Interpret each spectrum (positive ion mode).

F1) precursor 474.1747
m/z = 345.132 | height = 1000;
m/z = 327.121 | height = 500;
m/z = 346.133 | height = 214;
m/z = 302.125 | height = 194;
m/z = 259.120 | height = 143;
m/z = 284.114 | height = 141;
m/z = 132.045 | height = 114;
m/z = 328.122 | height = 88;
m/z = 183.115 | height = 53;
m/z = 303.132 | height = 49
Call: [M+H]+ of C20H23N7O7, probably Folinic acid, Nc1nc(=O)c2c([nH]1)NCC(CNc1ccc(C(=O)NC(CCC(=O)O)C(=O)O)cc1)N2C=O. Likely class: Carboxylic acids and derivatives. (p = 0.73). RT = 2.7 min.
Chance of each structure for C20H23N7O7 [M+H]+: 0.73 Folinic acid, Nc1nc(=O)c2c([nH]1)NCC(CNc1ccc(C(=O)NC(CCC(=O)O)C(=O)O)cc1)N2C=O; 0.05 CN1C(=O)c2nc(N)nc(=O)n2CC1CNc1ccc(C(=O)NC(CCC(=O)O)C(=O)O)cc1; 0.03 10-Formyltetrahydrofolate, Nc1nc2c(c(=O)[nH]1)NC(CN(C=O)c1ccc(C(=O)NC(CCC(=O)O)C(=O)O)cc1)CN2; 0.19 something else
Fragment ions: 345.132 C15H17N6O4+ (loss of C5H7NO3); 303.132 C11H19N4O6+ (loss of C9H5N3O); 132.045 C8H6NO+

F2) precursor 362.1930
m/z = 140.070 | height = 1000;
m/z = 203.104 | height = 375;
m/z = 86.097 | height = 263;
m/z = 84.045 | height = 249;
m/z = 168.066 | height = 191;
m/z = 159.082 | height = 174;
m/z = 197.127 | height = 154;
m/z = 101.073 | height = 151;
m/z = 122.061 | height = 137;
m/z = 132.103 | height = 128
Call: By mass alone: 101.073 C4H9N2O+, 86.097 C5H12N+, 84.045 C4H6NO+. Ranked ion formulas (unconfirmed): C15H28N3O7+ (score 0.16, explains 88%). RT = 2.7 min

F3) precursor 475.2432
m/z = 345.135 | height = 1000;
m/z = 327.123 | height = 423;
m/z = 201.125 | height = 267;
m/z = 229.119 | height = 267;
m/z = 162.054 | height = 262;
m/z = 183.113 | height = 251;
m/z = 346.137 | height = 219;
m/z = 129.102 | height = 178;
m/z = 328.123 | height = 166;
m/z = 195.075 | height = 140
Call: No annotation. RT = 2.7 min

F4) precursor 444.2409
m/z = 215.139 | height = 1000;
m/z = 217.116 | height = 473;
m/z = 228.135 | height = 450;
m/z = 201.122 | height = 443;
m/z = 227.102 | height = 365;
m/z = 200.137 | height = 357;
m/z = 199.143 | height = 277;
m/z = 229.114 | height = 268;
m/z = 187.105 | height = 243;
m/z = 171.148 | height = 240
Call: Unassigned. RT = 2.7 min

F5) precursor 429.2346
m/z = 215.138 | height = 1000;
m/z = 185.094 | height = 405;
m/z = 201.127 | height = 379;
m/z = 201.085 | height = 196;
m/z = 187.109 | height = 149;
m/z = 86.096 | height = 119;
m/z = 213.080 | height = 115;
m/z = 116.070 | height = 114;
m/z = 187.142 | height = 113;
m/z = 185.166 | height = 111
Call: Tentative composition C19H33N4O7+. This scan alone may not settle the call. (p = 0.73). RT = 2.8 min.
Fragment ions: 215.138 C10H19N2O3+; 187.109 C8H15N2O3+; 185.166 C10H21N2O+; 185.094 C8H13N2O3+; 116.070 C5H10NO2+; 86.096 C5H12N+

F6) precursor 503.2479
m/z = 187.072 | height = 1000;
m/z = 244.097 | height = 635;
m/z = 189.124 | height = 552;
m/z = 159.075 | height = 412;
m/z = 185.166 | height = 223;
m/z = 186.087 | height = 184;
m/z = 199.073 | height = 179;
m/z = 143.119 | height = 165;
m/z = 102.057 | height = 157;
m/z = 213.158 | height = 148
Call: By mass alone: 102.057 C4H8NO2+. RT = 2.8 min

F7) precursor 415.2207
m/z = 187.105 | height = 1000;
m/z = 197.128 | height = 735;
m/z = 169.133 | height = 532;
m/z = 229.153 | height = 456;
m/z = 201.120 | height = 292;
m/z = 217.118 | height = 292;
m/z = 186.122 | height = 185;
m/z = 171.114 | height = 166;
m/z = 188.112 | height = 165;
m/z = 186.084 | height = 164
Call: Ion formula C18H31N4O7+; adduct and structure open. This scan alone may not settle the call. RT = 2.8 min

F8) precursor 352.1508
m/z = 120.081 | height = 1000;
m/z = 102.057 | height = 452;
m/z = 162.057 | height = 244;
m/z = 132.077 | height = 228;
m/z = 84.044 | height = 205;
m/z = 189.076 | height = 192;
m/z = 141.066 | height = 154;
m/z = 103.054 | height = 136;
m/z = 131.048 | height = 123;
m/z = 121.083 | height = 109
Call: C16H22N3O6+; most likely C16H21N3O6 as [M+H]+. No structure assigned. This scan alone may not settle the call. (p = 0.75). RT = 2.8 min.
Chance of each structure for C16H21N3O6 [M+H]+: 0.17 Glu-Gly-Phe, NC(CCC(=O)O)C(=O)NCC(=O)NC(Cc1ccccc1)C(=O)O; 0.07 Gly-Glu-Phe, NCC(=O)NC(CCC(=O)O)C(=O)NC(Cc1ccccc1)C(=O)O; 0.03 Ala-Asp-Phe, CC(N)C(=O)NC(CC(=O)O)C(=O)NC(Cc1ccccc1)C(=O)O; 0.03 Glu-Phe-Gly, NC(CCC(=O)O)C(=O)NC(Cc1ccccc1)C(=O)NCC(=O)O; 0.03 Phe-Glu-Gly, NC(Cc1ccccc1)C(=O)NC(CCC(=O)O)C(=O)NCC(=O)O; 0.67 something else
Fragment ions: 189.076 C8H13O5+ (loss of C8H9N3O); 162.057 C9H8NO2+ (loss of C7H14N2O4); 141.066 C6H9N2O2+; 132.077 C4H10N3O2+; 120.081 C8H10N+; 103.054 C8H7+; 84.044 C4H6NO+

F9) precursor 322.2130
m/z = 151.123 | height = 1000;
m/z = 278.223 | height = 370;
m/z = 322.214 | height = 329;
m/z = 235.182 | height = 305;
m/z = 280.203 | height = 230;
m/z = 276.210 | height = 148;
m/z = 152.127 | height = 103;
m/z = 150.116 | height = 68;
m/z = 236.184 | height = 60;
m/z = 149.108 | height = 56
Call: C17H28N3O3+; most likely C17H27N3O3 as [M+H]+. No structure assigned. This scan alone may not settle the call. (p = 0.74). RT = 2.9 min.
Fragment ions: 322.214 C17H28N3O3+ precursor; 280.203 C15H26N3O2+ (loss of C2H2O); 278.223 C16H28N3O+ (loss of CO2); 276.210 C16H26N3O+ (loss of CH2O2); 235.182 C14H23N2O+ (loss of C3H5NO2); 151.123 C9H15N2+ (loss of C8H13NO3); 149.108 C9H13N2+ (loss of C8H15NO3)

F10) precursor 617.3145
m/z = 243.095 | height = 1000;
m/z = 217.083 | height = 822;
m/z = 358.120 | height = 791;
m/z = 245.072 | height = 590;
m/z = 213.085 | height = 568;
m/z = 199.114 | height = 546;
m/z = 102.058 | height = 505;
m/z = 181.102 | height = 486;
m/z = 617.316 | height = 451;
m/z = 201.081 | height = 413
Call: C26H45N6O11+; most likely C26H44N6O11 as [M+H]+. No structure assigned. This scan alone may not settle the call. (p = 0.80). RT = 2.9 min.
Fragment ions: 617.316 C26H45N6O11+ precursor; 358.120 C9H20N5O10+; 181.102 C14H13+

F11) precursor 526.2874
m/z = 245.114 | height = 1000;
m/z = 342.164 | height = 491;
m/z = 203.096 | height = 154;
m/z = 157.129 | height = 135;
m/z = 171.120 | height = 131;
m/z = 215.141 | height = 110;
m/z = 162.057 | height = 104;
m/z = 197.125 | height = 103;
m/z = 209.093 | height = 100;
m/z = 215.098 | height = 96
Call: Tentative composition C24H40N5O8+. This scan alone may not settle the call. (p = 0.71). RT = 2.9 min.
Chance of each structure for C24H39N5O8 [M+H]+: 0.13 CCC(C)C(N)C(=O)NC(C)C(=O)N1CCCC1C(=O)N1CCCC1C(=O)NC(CCC(=O)O)C(=O)O; 0.03 CCC(C)C(NC(=O)C(C)N)C(=O)N1CCCC1C(=O)N1CCCC1C(=O)NC(CCC(=O)O)C(=O)O (in silico); 0.84 something else
Fragment ions: 245.114 C10H17N2O5+; 215.141 C10H19N2O3+; 215.098 C4H15N4O6+; 209.093 C10H13N2O3+; 197.125 C5H17N4O4+; 162.057 C9H8NO2+

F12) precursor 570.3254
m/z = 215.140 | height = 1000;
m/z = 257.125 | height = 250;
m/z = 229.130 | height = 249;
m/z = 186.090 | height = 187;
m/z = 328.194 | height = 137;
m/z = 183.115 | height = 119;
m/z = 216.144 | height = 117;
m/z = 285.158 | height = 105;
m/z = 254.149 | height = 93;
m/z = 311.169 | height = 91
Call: C25H44N7O8+; most likely C25H43N7O8 as [M+H]+. No structure assigned. (p = 0.73). RT = 2.9 min.
Fragment ions: 229.130 C9H17N4O3+; 215.140 C10H19N2O3+; 183.115 C9H15N2O2+

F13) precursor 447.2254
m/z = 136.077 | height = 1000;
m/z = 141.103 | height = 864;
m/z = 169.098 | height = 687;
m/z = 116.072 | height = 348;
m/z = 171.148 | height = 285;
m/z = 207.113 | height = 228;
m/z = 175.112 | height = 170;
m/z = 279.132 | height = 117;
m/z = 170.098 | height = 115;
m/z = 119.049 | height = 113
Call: Tentative composition C22H31N4O6+. (p = 0.59). RT = 3.0 min.
Fragment ions: 207.113 C11H15N2O2+; 175.112 C12H15O+; 171.148 C9H19N2O+; 170.098 C12H12N+; 169.098 C8H13N2O2+; 141.103 C7H13N2O+; 136.077 C8H10NO+; 119.049 C8H7O+; 116.072 C5H10NO2+

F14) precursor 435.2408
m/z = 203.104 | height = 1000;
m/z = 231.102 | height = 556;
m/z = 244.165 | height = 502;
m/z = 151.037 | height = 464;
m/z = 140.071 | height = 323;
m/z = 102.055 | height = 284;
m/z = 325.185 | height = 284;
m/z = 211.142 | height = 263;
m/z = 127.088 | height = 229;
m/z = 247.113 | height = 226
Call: By mass alone: 127.088 C6H11N2O+, 102.055 C4H8NO2+. RT = 3.0 min

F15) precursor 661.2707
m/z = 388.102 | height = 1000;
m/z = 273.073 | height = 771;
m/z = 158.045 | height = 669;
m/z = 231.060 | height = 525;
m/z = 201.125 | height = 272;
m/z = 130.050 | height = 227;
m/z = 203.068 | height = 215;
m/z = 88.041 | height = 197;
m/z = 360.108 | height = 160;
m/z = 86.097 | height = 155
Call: By mass alone: 88.041 C3H6NO2+, 86.097 C5H12N+. RT = 3.1 min

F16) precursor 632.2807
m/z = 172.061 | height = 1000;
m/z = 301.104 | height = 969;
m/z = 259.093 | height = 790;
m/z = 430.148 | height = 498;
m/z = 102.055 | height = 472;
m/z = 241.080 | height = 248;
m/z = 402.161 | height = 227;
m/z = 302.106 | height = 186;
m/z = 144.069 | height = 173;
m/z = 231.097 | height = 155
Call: Tentative composition C26H42N5O13+. (p = 0.66). RT = 3.1 min.
Chance of each structure for C26H41N5O13 [M+H]+: 0.08 CC(=O)NC(CCC(=O)O)C(=O)NC(CCC(=O)O)C(=O)NC(CCC(=O)O)C(=O)NC(CC(C)C)C(=O)NC(C)C(=O)O (in silico); 0.03 CCC(C)C(NC(=O)C(CCC(=O)O)NC(=O)C(CCC(=O)O)NC(=O)C(CCC(=O)O)NC(C)=O)C(=O)NC(C)C(=O)O (in silico); 0.89 something else
Fragment ions: 430.148 C17H24N3O10+; 259.093 C10H15N2O6+; 231.097 C9H15N2O5+; 102.055 C4H8NO2+

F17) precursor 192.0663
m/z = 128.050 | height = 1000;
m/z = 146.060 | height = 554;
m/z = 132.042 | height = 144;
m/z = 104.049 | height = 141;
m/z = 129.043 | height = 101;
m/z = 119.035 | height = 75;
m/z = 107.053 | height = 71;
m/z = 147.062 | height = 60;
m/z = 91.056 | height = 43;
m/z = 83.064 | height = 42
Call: Mass differences fit CH2O2 to 146.060, CH2O2 + H2O to 128.050. Ranked ion formulas (unconfirmed): C10H10NO3+ (score 0.93, explains 50%). Top candidate: [M+H]+ of C10H9NO3. Assuming C10H10NO3+: fragment formulas: 146.060 C9H8NO+, 128.050 C9H6N+, 104.049 C7H6N+, 91.056 C7H7+. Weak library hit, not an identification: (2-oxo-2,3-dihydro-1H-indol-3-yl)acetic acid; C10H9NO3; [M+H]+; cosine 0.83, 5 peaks. RT = 3.2 min

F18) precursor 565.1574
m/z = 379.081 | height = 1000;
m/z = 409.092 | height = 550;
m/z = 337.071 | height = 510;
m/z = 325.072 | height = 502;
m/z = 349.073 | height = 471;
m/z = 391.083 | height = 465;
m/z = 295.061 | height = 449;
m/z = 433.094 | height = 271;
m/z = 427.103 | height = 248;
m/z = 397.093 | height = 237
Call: Ion formula C26H29O14+; adduct and structure open. Likely class: Flavonoids. (p = 1.00). RT = 3.3 min.
Fragment ions: 433.094 C24H17O8+ (loss of C2H12O6); 427.103 C22H19O9+ (loss of C4H10O5); 397.093 C21H17O8+ (loss of C5H12O6); 337.071 C19H13O6+; 325.072 C18H13O6+; 295.061 C17H11O5+

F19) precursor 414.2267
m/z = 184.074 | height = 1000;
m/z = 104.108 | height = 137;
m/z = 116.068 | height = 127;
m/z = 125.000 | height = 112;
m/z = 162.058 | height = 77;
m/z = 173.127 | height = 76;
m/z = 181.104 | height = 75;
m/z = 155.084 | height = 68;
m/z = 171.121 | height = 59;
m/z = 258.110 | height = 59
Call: Tentatively the lipid LPC 9:0;O (C17H36NO8P, [M+H]+). (p = 0.56). RT = 3.4 min.
Fragment ions: 258.110 C8H21NO6P+ (loss of C9H16O2); 184.074 C5H15NO4P+; 155.084 C5H16O3P+; 125.000 C2H6O4P+; 104.108 C5H14NO+

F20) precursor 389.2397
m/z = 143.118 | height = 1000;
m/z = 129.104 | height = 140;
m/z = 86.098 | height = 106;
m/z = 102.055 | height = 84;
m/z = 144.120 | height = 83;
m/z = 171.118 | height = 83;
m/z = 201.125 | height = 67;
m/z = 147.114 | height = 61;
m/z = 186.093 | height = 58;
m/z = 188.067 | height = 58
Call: By mass alone: 171.118 C13H15+, 129.104 C6H13N2O+, 102.055 C4H8NO2+, 86.098 C5H12N+. RT = 3.4 min

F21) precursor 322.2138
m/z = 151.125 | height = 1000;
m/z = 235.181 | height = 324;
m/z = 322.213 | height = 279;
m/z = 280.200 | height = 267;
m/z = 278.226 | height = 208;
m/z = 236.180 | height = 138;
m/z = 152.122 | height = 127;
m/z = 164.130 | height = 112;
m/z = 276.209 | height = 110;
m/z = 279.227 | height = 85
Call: Mass differences fit CO2 to 278.226, CH2O2 to 276.209. Ranked ion formulas (unconfirmed): C17H28N3O3+ (score 0.82, explains 72%). Top candidate: [M+H]+ of C17H27N3O3. Assuming C17H28N3O3+: peaks explained: 278.226 C16H28N3O+, 276.209 C16H26N3O+, 235.181 C14H23N2O+, 164.130 C7H18NO3+, 151.125 C9H15N2+. RT = 3.5 min

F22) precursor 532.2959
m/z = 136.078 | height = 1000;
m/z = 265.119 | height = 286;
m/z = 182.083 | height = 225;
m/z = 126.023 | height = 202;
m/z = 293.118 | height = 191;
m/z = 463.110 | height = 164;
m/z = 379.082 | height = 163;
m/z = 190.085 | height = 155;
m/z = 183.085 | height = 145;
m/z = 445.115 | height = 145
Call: Tentative composition C26H46NO8S+. This scan alone may not settle the call. (p = 0.72). RT = 3.6 min.
Chance of each structure for C26H45NO8S [M+H]+: 0.10 CC(CCC(=O)NCCS(=O)(=O)O)C1CCC2C3C(O)CC4C(O)C(O)CCC4(C)C3CC(O)C12C; 0.07 CCC12CCC(O)CC1C(O)C(O)C1C3CCC(C(C)CCC(=O)NCCS(=O)(=O)O)C3C(O)CC12; 0.83 something else
Fragment ions: 183.085 C10H15OS+; 182.083 C9H12NO3+; 136.078 C8H10NO+; 126.023 C2H8NO3S+

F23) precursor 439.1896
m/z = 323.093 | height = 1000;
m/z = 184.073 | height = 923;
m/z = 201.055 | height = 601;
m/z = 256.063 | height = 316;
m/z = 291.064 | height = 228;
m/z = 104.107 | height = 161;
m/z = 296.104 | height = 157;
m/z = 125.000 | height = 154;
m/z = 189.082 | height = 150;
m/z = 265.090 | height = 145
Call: By mass alone: 104.107 C5H14NO+. RT = 3.6 min

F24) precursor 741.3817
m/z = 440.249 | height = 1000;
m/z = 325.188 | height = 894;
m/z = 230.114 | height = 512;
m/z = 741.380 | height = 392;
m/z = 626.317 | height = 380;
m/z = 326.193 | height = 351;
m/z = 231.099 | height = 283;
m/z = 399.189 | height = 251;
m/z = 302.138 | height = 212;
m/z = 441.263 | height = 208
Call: Tentative composition C32H53N8O12+. (p = 0.70). RT = 3.6 min

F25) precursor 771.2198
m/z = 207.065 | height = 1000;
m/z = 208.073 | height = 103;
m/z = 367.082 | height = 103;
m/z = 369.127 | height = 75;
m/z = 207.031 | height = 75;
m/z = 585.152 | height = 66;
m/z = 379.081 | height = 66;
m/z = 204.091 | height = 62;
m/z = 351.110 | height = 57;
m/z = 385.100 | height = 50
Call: Tentative composition C37H39O18+. This scan alone may not settle the call. (p = 0.82). RT = 3.7 min.
Fragment ions: 585.152 C25H29O16+ (loss of C12H10O2); 379.081 C21H15O7+; 369.127 C28H17O+; 367.082 C20H15O7+; 351.110 C17H19O8+; 207.065 C11H11O4+; 207.031 C10H7O5+

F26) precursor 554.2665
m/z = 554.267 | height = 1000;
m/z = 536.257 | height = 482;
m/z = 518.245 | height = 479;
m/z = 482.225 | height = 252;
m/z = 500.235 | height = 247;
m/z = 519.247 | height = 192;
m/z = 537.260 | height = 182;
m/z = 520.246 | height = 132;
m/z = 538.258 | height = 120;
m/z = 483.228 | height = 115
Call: Mass differences fit H2O to 536.257, 2 H2O to 518.245, 3 H2O to 500.235. RT = 3.8 min

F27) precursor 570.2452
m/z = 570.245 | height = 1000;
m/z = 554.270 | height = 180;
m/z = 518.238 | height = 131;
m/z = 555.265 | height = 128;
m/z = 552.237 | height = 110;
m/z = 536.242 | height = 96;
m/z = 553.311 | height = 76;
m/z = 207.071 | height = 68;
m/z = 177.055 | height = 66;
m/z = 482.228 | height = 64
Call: Mass differences fit H2O to 552.237. RT = 3.8 min

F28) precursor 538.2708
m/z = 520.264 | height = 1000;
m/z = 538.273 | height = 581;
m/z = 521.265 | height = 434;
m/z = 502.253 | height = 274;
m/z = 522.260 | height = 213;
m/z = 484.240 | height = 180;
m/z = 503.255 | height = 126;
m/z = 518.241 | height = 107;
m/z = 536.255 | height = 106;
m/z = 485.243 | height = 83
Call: Mass differences fit H2O to 520.264, 2 H2O to 502.253, 3 H2O to 484.240. Ranked ion formulas (unconfirmed): C33H36N3O4+ (score 0.20, explains 76%). RT = 3.8 min

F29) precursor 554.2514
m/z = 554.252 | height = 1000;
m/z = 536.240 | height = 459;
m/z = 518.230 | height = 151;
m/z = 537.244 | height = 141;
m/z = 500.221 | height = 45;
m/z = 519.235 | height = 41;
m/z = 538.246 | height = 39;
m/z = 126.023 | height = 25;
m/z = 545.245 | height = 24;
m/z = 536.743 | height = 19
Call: Mass differences fit H2O to 536.240, 2 H2O to 518.230. Ranked ion formulas (unconfirmed): C29H36N3O8+ (score 0.42, explains 72%). RT = 3.9 min

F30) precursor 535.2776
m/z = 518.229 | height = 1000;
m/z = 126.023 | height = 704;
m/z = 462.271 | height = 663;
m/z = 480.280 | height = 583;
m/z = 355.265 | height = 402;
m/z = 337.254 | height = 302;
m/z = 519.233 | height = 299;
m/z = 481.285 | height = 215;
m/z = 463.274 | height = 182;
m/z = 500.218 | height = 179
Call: Tentative composition C26H39N4O8+. This scan alone may not settle the call. RT = 3.9 min

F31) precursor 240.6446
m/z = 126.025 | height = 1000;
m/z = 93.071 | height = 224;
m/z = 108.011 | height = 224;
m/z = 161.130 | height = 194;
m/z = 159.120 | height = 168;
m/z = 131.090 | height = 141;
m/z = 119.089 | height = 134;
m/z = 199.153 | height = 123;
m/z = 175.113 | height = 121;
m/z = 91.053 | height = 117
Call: Unknown. RT = 4.0 min

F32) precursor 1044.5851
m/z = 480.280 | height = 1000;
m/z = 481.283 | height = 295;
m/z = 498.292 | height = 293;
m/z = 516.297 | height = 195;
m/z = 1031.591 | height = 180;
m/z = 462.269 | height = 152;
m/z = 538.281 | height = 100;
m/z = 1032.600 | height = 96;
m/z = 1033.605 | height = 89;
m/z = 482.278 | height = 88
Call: Tentative composition C52H90N3O14S2+. Likely class: Steroids and steroid derivatives. Another ion of the same compound would help confirm this. (p = 0.90). RT = 4.0 min

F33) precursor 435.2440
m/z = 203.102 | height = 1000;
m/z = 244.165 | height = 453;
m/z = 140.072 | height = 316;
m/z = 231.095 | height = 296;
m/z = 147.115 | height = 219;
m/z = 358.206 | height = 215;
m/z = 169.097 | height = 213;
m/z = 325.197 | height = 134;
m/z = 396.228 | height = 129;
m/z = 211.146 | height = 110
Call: Unassigned. RT = 4.0 min

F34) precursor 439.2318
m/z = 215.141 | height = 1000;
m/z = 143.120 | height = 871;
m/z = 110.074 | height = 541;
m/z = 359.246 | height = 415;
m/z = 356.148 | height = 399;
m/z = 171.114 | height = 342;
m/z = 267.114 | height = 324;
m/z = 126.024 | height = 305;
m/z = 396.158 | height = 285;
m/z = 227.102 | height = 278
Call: C22H32N4NaO4+; most likely C22H32N4O4 as [M+Na]+. No structure assigned. Another ion of the same compound would help confirm this. (p = 0.77). RT = 4.1 min.
Fragment ions: 359.246 C20H31N4O2+ (loss of C2HNaO2); 143.120 C7H15N2O+

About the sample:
Source: Mus musculus
MS platform: maXis
Study design: Antibiotic-treated mice were gavaged with individual bile acids (glycocholic, taurocholic, tyrosocholic, or a phenylalanocholic/leucocholic/tyrosocholic mix) or vehicle. Tissues and blood from many body sites were profiled by LC-MS to map bile acid distribution.
Extract: methanol-water (7:3)
Method: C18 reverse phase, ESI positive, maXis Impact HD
Health: healthy
Background: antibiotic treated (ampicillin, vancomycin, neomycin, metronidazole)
Data set: Antibiotic Mice All Tissue
